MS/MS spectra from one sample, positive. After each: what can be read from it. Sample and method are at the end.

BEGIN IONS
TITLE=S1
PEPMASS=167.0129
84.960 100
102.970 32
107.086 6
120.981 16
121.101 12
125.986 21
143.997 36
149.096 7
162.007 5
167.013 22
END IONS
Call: Likely inorganic or metal-containing ion. Eluted at 565 s.

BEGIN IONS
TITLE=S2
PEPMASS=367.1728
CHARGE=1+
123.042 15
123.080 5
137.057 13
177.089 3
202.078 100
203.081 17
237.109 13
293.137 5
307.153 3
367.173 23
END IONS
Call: Tentative composition C17H28NaO7+. A better scan would help confirm this. Some main peaks are unassigned, so the spectrum may be mixed. Eluted at 566 s.

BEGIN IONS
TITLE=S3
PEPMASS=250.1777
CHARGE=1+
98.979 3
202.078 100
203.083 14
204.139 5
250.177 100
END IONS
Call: Ion formula C13H25NNaO2+; adduct and structure open. This ion alone may not settle the call. Eluted at 562 s.

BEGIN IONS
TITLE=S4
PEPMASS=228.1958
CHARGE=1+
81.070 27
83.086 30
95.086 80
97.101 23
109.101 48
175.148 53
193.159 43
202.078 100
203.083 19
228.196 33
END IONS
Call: Ion formula C13H26NO2+; adduct and structure open. Eluted at 560 s.
Assigned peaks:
- m/z 228.196 C13H26NO2+ (precursor)
- m/z 193.159 C13H21O+ (H2O + NH3 lost)
- m/z 175.148 C13H19+ (2 H2O + NH3 lost)
- m/z 109.101 C8H13+
- m/z 97.101 C7H13+
- m/z 95.086 C7H11+
- m/z 83.086 C6H11+
- m/z 81.070 C6H9+

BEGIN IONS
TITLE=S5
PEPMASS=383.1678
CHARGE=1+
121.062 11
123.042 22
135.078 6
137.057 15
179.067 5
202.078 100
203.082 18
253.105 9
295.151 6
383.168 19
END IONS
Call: Formula candidates: C17H28NaO8+ (score 0.30, explains 80%). Eluted at 573 s.

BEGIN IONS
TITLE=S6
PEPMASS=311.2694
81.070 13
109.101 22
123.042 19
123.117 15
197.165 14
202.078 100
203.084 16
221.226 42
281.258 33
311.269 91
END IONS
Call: Losses from the precursor: CH2O to 281.258. Low-mass fragments fit 123.117 C9H15+, 109.101 C8H13+, 81.070 C6H9+. Eluted at 561 s.

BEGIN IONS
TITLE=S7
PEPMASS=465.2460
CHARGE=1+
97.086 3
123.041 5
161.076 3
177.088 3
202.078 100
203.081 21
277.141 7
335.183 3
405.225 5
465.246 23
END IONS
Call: Not annotated. Eluted at 575 s.

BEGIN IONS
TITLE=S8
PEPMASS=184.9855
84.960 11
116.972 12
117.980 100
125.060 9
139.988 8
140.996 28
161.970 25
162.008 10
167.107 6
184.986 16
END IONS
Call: Likely inorganic or metal-containing ion. Eluted at 580 s.

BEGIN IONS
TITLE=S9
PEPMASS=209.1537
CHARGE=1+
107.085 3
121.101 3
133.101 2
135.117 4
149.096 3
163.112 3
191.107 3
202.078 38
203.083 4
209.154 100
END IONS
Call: Ion C13H21O2+, likely [M+H]+ of C13H20O2; structure open. Eluted at 558 s.

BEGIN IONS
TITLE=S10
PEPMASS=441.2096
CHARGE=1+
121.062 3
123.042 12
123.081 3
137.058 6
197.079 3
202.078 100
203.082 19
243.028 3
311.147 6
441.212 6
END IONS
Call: Tentative composition C20H34NaO9+. This ion alone may not settle the call. Eluted at 564 s.
Assigned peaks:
- m/z 441.212 C20H34NaO9+ (precursor)
- m/z 311.147 C14H24NaO6+
- m/z 137.058 C6H10NaO2+
- m/z 123.042 C5H8NaO2+

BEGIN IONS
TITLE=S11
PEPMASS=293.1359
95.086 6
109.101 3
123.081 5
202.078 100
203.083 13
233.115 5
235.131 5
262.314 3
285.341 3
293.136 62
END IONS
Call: Formula candidates: C20H21S+ (score 0.21, explains 35%). Low-mass fragments fit 123.081 C8H11O+, 95.086 C7H11+. Eluted at 565 s.

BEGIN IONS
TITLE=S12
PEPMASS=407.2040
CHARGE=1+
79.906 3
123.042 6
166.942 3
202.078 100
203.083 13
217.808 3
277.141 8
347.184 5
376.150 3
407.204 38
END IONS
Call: Formula candidates: C20H32NaO7+ (score 0.55, explains 68%). Top candidate: [M+Na]+ of C20H32O7. Under C20H32NaO7+: main product ions: 347.184 C18H28NaO5+, 277.141 C14H22NaO4+, 123.042 C5H8NaO2+. Eluted at 581 s.

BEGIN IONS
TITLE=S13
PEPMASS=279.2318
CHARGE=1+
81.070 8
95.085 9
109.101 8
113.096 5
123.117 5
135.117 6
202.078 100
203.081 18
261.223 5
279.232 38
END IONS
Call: Ion formula C18H31O2+; adduct and structure open. Eluted at 562 s.

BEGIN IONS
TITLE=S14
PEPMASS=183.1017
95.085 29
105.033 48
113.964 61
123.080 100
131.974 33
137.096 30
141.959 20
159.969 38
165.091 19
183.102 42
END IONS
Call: Ion C10H15O3+, likely [M+H]+ of C10H14O3; structure open. A better scan would help confirm this. Eluted at 559 s.
Assigned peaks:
- m/z 183.102 C10H15O3+ (precursor)
- m/z 165.091 C10H13O2+ (H2O lost)
- m/z 137.096 C9H13O+ (CH2O2 lost)
- m/z 123.080 C8H11O+ (C2H4O2 lost)
- m/z 105.033 C7H5O+ (C3H10O2 lost)
- m/z 95.085 C7H11+ (C3H4O3 lost)

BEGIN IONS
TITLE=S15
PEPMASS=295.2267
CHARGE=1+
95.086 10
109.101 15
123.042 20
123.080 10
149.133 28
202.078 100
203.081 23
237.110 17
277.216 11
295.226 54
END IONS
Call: Tentative composition C18H31O3+. Eluted at 574 s.

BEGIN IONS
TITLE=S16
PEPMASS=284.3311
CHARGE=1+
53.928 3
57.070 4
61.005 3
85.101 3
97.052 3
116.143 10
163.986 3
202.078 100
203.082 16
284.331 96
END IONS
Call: Tentative composition C19H42N+. Some main peaks are unassigned, so the spectrum may be mixed. Eluted at 565 s.

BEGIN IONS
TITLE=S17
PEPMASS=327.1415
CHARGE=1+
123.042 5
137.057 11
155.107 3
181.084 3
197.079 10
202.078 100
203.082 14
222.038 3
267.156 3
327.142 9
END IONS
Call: Tentative composition C14H24NaO7+. Some main peaks are unassigned, so the spectrum may be mixed. Eluted at 576 s.

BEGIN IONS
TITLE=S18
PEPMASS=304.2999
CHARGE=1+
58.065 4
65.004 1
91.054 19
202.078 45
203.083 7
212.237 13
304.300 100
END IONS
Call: Tentative composition C21H38N+. Eluted at 563 s.

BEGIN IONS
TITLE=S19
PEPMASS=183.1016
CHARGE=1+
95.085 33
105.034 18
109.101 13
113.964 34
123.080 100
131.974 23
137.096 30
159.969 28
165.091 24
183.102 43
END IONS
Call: Ion C10H15O3+, likely [M+H]+ of C10H14O3; structure open. Eluted at 581 s.
Assigned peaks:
- m/z 183.102 C10H15O3+ (precursor)
- m/z 165.091 C10H13O2+ (H2O lost)
- m/z 137.096 C9H13O+ (CH2O2 lost)
- m/z 123.080 C8H11O+ (C2H4O2 lost)
- m/z 109.101 C8H13+ (C2H2O3 lost)
- m/z 105.034 C7H5O+ (C3H10O2 lost)
- m/z 95.085 C7H11+ (C3H4O3 lost)

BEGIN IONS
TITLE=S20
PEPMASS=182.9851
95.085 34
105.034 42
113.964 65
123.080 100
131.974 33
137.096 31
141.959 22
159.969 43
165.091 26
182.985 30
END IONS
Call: Not annotated. Eluted at 557 s.

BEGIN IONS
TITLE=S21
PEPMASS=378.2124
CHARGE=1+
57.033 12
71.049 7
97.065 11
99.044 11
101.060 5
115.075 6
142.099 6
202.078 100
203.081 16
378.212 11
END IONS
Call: Tentative composition C17H32NO8+. Eluted at 555 s.
Possible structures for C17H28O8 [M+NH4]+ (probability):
- C(OCC(COCC1CO1)(COCC1CO1)COCC1CO1)C1CO1: 0.19
- other: 0.81
Assigned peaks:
- m/z 378.212 C17H32NO8+ (precursor)
- m/z 115.075 C6H11O2+
- m/z 101.060 C5H9O2+
- m/z 99.044 C5H7O2+
- m/z 97.065 C6H9O+
- m/z 71.049 C4H7O+
- m/z 57.033 C3H5O+

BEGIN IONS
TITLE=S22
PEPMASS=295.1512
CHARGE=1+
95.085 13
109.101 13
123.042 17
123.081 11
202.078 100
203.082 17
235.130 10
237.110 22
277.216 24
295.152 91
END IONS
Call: Low-mass fragments fit 123.081 C8H11O+, 109.101 C8H13+, 95.085 C7H11+. Eluted at 570 s.

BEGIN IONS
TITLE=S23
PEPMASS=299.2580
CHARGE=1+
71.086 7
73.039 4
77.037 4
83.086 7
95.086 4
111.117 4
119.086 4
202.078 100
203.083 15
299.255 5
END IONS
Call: Ion formula C18H35O3+; adduct and structure open. A better scan would help confirm this. Eluted at 571 s.

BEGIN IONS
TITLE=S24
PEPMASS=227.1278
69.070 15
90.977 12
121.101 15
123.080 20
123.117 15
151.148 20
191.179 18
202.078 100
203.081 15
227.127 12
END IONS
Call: Ion C12H19O4+, likely [M+H]+ of C12H18O4; structure open. Eluted at 554 s.

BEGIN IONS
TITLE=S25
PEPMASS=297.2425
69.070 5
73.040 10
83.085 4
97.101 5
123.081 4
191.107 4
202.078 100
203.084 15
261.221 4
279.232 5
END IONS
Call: Tentative composition C18H33O3+. Some main peaks are unassigned, so the spectrum may be mixed. Eluted at 562 s.

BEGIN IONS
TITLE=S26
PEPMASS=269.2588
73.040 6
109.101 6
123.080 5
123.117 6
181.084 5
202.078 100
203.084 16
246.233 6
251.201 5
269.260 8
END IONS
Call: Low-mass fragments fit 123.117 C9H15+, 109.101 C8H13+, 73.040 C2H5N2O+. Eluted at 578 s.

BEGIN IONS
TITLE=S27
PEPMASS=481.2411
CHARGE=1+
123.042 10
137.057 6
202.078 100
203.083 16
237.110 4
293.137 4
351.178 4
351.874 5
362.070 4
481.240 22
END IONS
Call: Formula candidates: C23H38NaO9+ (score 0.59, explains 62%). Top candidate: [M+Na]+ of C23H38O9. Under C23H38NaO9+: fragment formulas: 293.137 C16H21O5+, 237.110 C11H18NaO4+, 137.057 C6H10NaO2+, 123.042 C5H8NaO2+. Eluted at 557 s.

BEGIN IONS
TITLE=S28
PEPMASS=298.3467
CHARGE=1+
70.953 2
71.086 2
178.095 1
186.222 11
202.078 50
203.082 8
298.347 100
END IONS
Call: Tentative composition C20H44N+. Eluted at 568 s.

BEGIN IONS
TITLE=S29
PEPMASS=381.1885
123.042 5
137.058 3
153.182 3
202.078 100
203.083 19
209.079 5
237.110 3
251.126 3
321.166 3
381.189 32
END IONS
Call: Ion C18H30NaO7+, likely [M+Na]+ of C18H30O7; structure open. Eluted at 554 s.

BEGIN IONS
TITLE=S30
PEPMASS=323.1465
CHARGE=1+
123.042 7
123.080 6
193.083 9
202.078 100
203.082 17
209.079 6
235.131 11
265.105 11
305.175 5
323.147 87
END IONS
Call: Tentative composition C15H24NaO6+. Eluted at 558 s.

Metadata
MS platform: Orbitrap Exploris 480
Study design: An interlaboratory ring trial of LC-MS/MS on dissolved organic matter (DOM) from seawater mixed with a Synechococcus algal extract at defined proportions. The design compares sample mixes of marine DOM and algal extract, with blanks and QC mixes, to test reproducibility across laboratories.
Method: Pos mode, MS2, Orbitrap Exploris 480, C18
Run type: blank
Study: DOM Interlab Ring Trial LCMS - Lab 26
